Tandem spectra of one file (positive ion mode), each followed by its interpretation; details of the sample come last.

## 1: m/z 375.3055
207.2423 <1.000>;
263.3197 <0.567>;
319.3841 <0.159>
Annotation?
Best ion formula, uncertain: C28H39+. A better scan would help confirm this. Some main peaks are unassigned, so the spectrum may be mixed. Eluted at 37.3 min.

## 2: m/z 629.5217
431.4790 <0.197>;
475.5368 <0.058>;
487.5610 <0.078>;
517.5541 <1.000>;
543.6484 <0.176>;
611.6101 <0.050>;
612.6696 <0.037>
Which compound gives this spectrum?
Reads as inorganic or metal-containing ion. A better scan would help confirm this. (p = 0.78). Eluted at 37.3 min.

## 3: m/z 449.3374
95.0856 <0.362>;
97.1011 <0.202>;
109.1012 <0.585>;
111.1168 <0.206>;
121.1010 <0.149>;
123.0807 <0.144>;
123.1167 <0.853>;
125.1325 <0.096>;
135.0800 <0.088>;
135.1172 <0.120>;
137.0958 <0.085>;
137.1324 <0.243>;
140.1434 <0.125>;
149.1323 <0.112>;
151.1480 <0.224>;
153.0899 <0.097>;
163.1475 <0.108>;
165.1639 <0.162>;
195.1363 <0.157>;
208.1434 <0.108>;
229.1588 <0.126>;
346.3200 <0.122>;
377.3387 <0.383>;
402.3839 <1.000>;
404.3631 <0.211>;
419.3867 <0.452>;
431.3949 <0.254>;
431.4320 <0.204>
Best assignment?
Small ions: 165.1639 C12H21+, 163.1475 C12H19+, 151.1480 C11H19+, 149.1323 C11H17+, 140.1434 C9H18N+, 137.1324 C10H17+, 135.1172 C10H15+, 125.1325 C9H17+, 123.1167 C9H15+, 121.1010 C9H13+, 111.1168 C8H15+, 109.1012 C8H13+, 97.1011 C7H13+, 95.0856 C7H11+. No formula scored well. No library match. Eluted at 37.4 min.

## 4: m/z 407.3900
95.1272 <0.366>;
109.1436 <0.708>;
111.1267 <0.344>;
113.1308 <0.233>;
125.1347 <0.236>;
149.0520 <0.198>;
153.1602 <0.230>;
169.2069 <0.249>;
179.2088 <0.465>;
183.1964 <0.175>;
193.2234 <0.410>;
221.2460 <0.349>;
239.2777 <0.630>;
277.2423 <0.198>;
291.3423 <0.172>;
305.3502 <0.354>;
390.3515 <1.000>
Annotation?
Ion formula C27H51O2+; adduct and structure open. A better scan would help confirm this. Some main peaks are unassigned, so the spectrum may be mixed. Eluted at 37.4 min.

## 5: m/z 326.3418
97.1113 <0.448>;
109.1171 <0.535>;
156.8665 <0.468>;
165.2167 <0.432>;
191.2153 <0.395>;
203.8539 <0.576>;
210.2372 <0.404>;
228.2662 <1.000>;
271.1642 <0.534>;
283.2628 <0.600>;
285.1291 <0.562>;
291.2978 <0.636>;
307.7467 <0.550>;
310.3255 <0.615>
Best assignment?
Best ion formula, uncertain: C21H44NO+. Some main peaks are unassigned, so the spectrum may be mixed. Eluted at 37.5 min.

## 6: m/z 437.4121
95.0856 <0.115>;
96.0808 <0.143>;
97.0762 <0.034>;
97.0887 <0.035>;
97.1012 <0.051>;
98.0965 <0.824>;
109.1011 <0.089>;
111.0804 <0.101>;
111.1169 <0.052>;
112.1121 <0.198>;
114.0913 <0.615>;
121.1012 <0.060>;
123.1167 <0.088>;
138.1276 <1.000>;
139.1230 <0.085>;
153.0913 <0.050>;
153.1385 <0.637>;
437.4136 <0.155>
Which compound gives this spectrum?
Best ion formula, uncertain: C27H53N2O2+. (p = 0.56). Eluted at 37.5 min.
Annotated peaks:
  437.4136 C27H53N2O2+ (precursor)
  153.1385 C9H17N2+
  153.0913 C9H13O2+
  139.1230 C8H15N2+
  138.1276 C9H16N+
  123.1167 C9H15+
  121.1012 C9H13+
  114.0913 C6H12NO+
  112.1121 C7H14N+
  111.1169 C8H15+
  111.0804 C7H11O+
  109.1011 C8H13+
  98.0965 C6H12N+
  97.1012 C7H13+
  96.0808 C6H10N+
  95.0856 C7H11+

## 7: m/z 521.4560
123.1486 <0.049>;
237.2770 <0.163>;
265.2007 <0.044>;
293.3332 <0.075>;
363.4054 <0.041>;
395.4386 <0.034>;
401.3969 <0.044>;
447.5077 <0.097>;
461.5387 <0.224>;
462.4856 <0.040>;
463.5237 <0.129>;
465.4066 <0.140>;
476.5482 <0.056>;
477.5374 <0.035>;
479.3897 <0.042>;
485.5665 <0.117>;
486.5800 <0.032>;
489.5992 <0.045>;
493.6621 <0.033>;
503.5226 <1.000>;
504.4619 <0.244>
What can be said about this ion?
Ion formula C33H61O4+; adduct and structure open. A better scan would help confirm this. Some main peaks are unassigned, so the spectrum may be mixed. Eluted at 37.6 min.

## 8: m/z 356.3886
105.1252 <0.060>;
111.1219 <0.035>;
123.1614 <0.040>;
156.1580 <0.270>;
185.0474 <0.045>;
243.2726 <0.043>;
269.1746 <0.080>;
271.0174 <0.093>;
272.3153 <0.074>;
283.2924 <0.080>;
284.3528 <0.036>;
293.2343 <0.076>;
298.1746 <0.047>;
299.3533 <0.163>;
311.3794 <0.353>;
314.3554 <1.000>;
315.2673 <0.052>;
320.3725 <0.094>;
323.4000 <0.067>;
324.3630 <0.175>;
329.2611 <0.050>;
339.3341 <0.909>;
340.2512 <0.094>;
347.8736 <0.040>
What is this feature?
Best ion formula, uncertain: C23H50NO+. A better scan would help confirm this. Some main peaks are unassigned, so the spectrum may be mixed. Eluted at 37.7 min.

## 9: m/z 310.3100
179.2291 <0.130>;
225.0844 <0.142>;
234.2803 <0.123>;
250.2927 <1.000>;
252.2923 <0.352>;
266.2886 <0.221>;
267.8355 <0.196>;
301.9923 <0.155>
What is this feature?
Best ion formula, uncertain: C20H40NO+. A better scan would help confirm this. Some main peaks are unassigned, so the spectrum may be mixed. Eluted at 37.7 min.

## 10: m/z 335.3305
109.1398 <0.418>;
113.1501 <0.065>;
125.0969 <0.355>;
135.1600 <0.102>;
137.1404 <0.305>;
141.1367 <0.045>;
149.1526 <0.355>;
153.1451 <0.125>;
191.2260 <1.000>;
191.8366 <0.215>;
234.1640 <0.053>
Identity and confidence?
Ion formula C23H43O+; adduct and structure open. A better scan would help confirm this. Some main peaks are unassigned, so the spectrum may be mixed. Eluted at 37.8 min.

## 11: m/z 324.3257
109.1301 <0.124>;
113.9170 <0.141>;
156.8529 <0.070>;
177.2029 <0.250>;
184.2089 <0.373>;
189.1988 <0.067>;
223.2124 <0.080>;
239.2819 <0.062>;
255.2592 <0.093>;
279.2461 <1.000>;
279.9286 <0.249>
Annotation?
Best ion formula, uncertain: C21H42NO+. A better scan would help confirm this. Some main peaks are unassigned, so the spectrum may be mixed. Eluted at 37.8 min.

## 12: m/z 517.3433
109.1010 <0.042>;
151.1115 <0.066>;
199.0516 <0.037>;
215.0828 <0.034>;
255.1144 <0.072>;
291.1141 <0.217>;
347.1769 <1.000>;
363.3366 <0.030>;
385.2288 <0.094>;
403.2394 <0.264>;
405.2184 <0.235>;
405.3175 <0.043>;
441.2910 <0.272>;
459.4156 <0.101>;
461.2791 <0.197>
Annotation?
Best ion formula, uncertain: C31H50O4P+. (p = 0.55). Eluted at 37.9 min.
Annotated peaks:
  461.2791 C27H42O4P+
  405.3175 C29H41O+
  405.2184 C23H34O4P+
  403.2394 C24H36O3P+
  347.1769 C20H28O3P+
  291.1141 C16H20O3P+
  255.1144 C13H20O3P+
  151.1115 C10H15O+
  109.1010 C8H13+

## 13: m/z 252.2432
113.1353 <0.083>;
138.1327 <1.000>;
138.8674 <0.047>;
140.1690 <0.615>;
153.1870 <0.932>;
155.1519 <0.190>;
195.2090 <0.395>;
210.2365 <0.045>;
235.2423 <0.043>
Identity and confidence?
Ion formula C15H30N3+; adduct and structure open. A better scan would help confirm this. Some main peaks are unassigned, so the spectrum may be mixed. Eluted at 37.9 min.

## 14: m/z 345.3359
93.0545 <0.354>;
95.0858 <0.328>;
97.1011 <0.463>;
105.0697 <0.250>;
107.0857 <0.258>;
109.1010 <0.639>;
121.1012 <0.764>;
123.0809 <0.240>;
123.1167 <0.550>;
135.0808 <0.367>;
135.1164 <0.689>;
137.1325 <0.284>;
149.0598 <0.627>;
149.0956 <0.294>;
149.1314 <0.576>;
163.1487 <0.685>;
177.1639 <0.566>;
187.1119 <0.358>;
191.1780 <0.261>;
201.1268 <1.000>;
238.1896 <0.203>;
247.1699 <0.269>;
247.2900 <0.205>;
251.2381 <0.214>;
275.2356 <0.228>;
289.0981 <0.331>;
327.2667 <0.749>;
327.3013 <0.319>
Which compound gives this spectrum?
Best ion formula, uncertain: C21H45O3+. A better scan would help confirm this. Eluted at 38.0 min.

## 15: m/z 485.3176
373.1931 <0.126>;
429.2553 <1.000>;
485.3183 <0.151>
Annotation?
Best ion formula, uncertain: C30H46O3P+. (p = 0.60). Eluted at 38.0 min.
Annotated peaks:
  485.3183 C30H46O3P+ (precursor)
  429.2553 C26H38O3P+
  373.1931 C22H30O3P+

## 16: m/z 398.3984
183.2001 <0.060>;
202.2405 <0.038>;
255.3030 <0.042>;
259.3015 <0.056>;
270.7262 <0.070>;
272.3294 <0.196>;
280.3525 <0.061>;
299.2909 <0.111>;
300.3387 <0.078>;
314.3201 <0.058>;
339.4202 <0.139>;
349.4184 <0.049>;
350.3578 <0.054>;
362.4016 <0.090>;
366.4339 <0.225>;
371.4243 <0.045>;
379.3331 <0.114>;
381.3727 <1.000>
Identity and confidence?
Best ion formula, uncertain: C25H52NO2+. (p = 0.89). Eluted at 38.0 min.
Annotated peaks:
  381.3727 C25H49O2+
  255.3030 C18H39+

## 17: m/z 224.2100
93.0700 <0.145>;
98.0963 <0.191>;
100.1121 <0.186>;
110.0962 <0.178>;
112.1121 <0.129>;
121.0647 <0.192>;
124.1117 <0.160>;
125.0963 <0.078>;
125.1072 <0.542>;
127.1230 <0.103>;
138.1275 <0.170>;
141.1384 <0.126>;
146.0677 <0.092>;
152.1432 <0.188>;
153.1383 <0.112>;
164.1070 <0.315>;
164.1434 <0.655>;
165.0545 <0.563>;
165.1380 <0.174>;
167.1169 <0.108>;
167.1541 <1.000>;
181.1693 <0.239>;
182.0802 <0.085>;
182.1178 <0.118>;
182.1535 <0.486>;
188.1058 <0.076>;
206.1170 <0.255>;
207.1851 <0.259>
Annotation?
Precursor loses C3H9N to 165.1380. Small ions: 167.1541 C10H19N2+, 165.1380 C10H17N2+, 153.1383 C9H17N2+, 152.1432 C10H18N+, 141.1384 C8H17N2+, 138.1275 C9H16N+, 124.1117 C8H14N+, 110.0962 C7H12N+, 100.1121 C6H14N+, 98.0963 C6H12N+. No formula scored well. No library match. Eluted at 38.0 min.

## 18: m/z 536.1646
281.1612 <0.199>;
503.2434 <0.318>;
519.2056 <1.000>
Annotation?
Reads as siloxane background ion. A better scan would help confirm this. (p = 0.93). Eluted at 38.1 min.

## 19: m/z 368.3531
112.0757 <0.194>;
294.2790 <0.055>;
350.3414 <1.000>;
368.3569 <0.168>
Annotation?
C23H46NO2+; most likely C23H45NO2 as [M+H]+. No structure assigned. (p = 0.89). Eluted at 38.1 min.
Annotated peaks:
  350.3414 C23H44NO+
  294.2790 C19H36NO+
  112.0757 C6H10NO+
Possible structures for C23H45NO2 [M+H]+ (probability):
  CCCCCCCCCCCCCCCCCCNC(=O)CCC(C)=O (in silico) (10%)
  N-(3-hydroxypropyl)-3,7,11,15-tetramethylhexadec-2-enamide, CC(=CC(=O)NCCCO)CCCC(C)CCCC(C)CCCC(C)C (4%)
  other (86%)

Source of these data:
Organism: Homo sapiens
Mass spectrometer: LTQ Orbitrap Velos
Study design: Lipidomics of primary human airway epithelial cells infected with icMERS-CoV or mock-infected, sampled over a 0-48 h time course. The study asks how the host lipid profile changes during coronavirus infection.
Treatment: mock infection
Material: primary human airway epithelial cells
Time: 48 h
Method: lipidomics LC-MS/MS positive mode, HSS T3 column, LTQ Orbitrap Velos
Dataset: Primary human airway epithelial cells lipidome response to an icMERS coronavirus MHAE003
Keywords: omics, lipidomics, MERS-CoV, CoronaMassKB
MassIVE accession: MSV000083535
